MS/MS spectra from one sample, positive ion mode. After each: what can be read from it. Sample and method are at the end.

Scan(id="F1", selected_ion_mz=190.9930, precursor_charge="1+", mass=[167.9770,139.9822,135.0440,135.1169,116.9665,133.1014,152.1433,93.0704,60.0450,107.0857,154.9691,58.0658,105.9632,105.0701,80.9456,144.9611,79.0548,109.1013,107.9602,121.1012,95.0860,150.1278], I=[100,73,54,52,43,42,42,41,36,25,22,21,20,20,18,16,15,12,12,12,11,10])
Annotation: Likely inorganic or metal-containing ion. (p = 0.80). Observed at 2.8 min.

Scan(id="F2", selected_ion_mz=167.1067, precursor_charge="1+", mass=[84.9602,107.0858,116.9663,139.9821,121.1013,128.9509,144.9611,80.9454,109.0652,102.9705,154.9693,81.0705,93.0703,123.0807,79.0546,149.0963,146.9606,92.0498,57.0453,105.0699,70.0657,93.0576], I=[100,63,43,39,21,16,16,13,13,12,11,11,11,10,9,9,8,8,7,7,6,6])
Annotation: C10H15O2+; most likely C10H14O2 as [M+H]+. No structure assigned. Much of the strong signal is not assigned to this ion. Observed at 2.8 min.

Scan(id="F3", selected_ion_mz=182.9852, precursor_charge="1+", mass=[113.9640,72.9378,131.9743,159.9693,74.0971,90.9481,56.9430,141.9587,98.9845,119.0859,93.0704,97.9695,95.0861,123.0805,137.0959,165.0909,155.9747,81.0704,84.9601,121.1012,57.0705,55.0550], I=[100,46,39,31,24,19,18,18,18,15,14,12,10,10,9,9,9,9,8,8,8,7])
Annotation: Likely iron adduct ion: FeC5H7N2O2+. This scan alone may not settle the call. (p = 0.92). Observed at 3.0 min.

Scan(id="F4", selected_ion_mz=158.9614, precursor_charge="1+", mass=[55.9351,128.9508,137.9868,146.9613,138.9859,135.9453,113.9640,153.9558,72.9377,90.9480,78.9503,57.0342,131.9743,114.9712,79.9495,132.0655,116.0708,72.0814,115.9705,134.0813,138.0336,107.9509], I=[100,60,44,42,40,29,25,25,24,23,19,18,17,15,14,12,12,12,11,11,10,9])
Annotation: Likely inorganic or metal-containing ion. (p = 0.80). Observed at 3.0 min.

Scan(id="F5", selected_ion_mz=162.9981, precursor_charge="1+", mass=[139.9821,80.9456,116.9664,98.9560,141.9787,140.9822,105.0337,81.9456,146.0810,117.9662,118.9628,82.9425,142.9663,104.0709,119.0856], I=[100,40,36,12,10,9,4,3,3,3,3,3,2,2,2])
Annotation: Likely inorganic or metal-containing ion. (p = 0.80). Observed at 3.1 min.

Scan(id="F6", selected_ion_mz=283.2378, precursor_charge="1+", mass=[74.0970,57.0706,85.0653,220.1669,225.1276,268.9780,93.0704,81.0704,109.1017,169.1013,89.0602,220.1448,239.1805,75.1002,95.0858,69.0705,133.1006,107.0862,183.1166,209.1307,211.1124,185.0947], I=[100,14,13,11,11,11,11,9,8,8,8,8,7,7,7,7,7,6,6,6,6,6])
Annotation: Fragments with one fitting formula: 109.1017 C8H13+, 95.0858 C7H11+, 93.0704 C7H9+, 89.0602 C4H9O2+, 85.0653 C5H9O+, 81.0704 C6H9+, 74.0970 C4H12N+. Candidate ion formulas, none certain: C16H31N2O2+ (43% of fragment height). Observed at 3.2 min.

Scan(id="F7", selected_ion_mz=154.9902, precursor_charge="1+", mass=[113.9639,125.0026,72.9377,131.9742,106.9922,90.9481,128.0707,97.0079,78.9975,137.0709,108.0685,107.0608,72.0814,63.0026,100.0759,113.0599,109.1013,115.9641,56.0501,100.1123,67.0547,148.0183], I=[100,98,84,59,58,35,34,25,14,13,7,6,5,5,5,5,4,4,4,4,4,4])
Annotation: Likely iron adduct ion: FeC4H7N2O+. (p = 0.90). Observed at 2.9 min.

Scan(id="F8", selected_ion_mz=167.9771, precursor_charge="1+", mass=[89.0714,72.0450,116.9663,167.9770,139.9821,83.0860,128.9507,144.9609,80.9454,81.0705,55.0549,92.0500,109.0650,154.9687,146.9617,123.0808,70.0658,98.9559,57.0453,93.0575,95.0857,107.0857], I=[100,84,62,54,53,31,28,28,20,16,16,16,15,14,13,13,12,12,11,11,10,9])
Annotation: Losses from the precursor: CO to 139.9821. Observed at 2.9 min.

Scan(id="F9", selected_ion_mz=303.1953, precursor_charge="1+", mass=[303.1956,74.0972,107.0858,109.1012,121.1014,81.0702,90.9769,95.0859,93.0705,173.1324,285.1866,223.9513,159.1168,133.1009,113.0593,119.0853,123.1171,95.0497,259.2028,288.1737,246.2224,65.0972], I=[100,10,5,5,4,4,3,3,3,3,3,3,3,3,3,3,3,3,3,2,2,2], ion=["C19H27O3+ precursor","","C8H11+","C8H13+","","C6H9+","","C7H11+","C7H9+","","","","","","C6H9O2+","C9H11+","","C6H7O+","","","",""])
Annotation: Composition C19H27O3+; not identified further. (p = 0.95). Observed at 2.8 min.

Scan(id="F10", selected_ion_mz=430.2436, precursor_charge="1+", mass=[216.1230,74.0971,123.1169,159.0651,115.0392,81.0703,84.0812,102.0917,218.0434,217.1274,99.0446,430.2422,98.9847,89.0602,124.1204,176.0921,57.0708,242.1386,160.0687,91.0580,271.0613,352.3639], I=[100,32,32,30,23,15,14,13,12,11,9,7,7,6,5,4,4,4,3,3,3,3], ion=["C10H18NO4+","C4H12N+","","C7H11O4+","C5H7O3+","C6H9+","C5H10N+","C5H12NO+","C8H10O7+•","","C5H7O2+","C21H36NO8+ precursor","","C4H9O2+","","C7H14NO4+","C4H9+","","","","",""])
Annotation: [M+H]+ of C21H35NO8; a weak lead is COC(=O)CCC(=O)OCCN1C(C)(C)CC(OC(=O)CCC(=O)OC)CC1(C)C or something close to it. (p = 0.51). Observed at 3.1 min.
Structure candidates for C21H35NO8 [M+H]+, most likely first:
  COC(=O)CCC(=O)OCCN1C(C)(C)CC(OC(=O)CCC(=O)OC)CC1(C)C: 0.30
  CC1(C)CC(OC(=O)CCCC(=O)O)CC(C)(C)N1CCOC(=O)CCCC(=O)O (in silico): 0.09
  none of these: 0.61

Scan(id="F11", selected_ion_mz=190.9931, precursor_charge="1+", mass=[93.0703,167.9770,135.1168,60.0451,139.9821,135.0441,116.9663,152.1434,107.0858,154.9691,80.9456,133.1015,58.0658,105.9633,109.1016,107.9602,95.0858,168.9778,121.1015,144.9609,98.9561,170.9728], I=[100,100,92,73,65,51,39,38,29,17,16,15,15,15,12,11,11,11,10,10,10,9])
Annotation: Likely inorganic or metal-containing ion. This scan alone may not settle the call. (p = 0.78). Observed at 3.2 min.

Scan(id="F12", selected_ion_mz=271.2054, precursor_charge="1+", mass=[74.0969,149.0960,109.1010,271.2050,57.0704,95.0857,147.0802,111.0440,107.0858,81.0703,121.1010,147.1165,119.0854,145.1008,215.1419,69.0706,100.1119,93.0694,135.1161,137.0957,133.1010,84.9601], I=[100,28,20,17,15,14,12,12,11,10,10,10,10,9,8,8,8,7,7,7,7,7], ion=["","C10H13O+","C8H13+","C19H27O+ precursor","C4H9+","C7H11+","C10H11O+","","C8H11+","C6H9+","","","C9H11+","","","C5H9+","","C7H9+","","C9H13O+","",""])
Annotation: Composition C19H27O+; not identified further. May be an in-source fragment. (p = 0.93). Observed at 2.7 min.

Scan(id="F13", selected_ion_mz=388.2118, precursor_charge="1+", mass=[74.0971,285.1861,388.2091,58.0657,220.2355,313.1799,57.0705,89.0600,149.0228,109.1011,331.1873,60.0449,135.0807,197.1312,311.1635,267.1740,100.0762,329.1734,283.1672,75.1000,163.0759,265.1573], I=[100,18,15,14,13,12,11,10,9,8,8,7,7,7,6,6,6,6,5,5,5,5], ion=["C4H12N+","C19H25O2+","C22H30NO5+ precursor","C3H8N+","","C20H25O3+ (loss of C2H5NO2)","C4H9+","","C8H5O3+","C8H13+","","C2H6NO+","C9H11O+","","","C19H23O+","C5H10NO+","","","","C10H11O2+",""])
Annotation: Tentative composition C22H30NO5+. (p = 0.59). Observed at 3.2 min.

Scan(id="F14", selected_ion_mz=652.4116, precursor_charge="1+", mass=[89.0602,133.0858,87.0444,177.1119,303.3420,90.0637,428.7187,303.0917,142.0515,192.9073,142.8607], I=[100,36,14,8,7,6,5,5,5,5,4], ion=["C4H9O2+","","C4H7O2+","C8H17O4+","","","","C9H19O11+","","",""])
Annotation: Likely HO-PEG14-OH, OCCOCCOCCOCCOCCOCCOCCOCCOCCOCCOCCOCCOCCOCCO (C28H58O15, [M+NH4]+). Likely class: Organooxygen compounds. (p = 0.84). Observed at 3.0 min.
Structure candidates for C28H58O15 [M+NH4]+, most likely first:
  HO-PEG14-OH, OCCOCCOCCOCCOCCOCCOCCOCCOCCOCCOCCOCCOCCOCCO: 0.84
  none of these: 0.16

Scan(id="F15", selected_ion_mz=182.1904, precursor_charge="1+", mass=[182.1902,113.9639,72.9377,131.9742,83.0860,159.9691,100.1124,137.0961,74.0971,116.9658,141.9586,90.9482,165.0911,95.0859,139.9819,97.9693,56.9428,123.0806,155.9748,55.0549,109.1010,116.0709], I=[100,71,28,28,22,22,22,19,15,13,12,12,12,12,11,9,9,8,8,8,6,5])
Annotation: Tentative composition C12H24N+. Much of the strong signal is not assigned to this ion. Observed at 2.8 min.

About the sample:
Source given for the study: environmental samples
Acquired on: Q Exactive HF
Preparation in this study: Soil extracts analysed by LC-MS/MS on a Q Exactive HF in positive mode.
Sample: method: positive mode LC-MS/MS, Q Exactive HF; setting: forest; material: forest soil
Dataset: Tuebingen Forest Soil Meta-Metabolome
Keywords: Soil, Meta-Metabolome
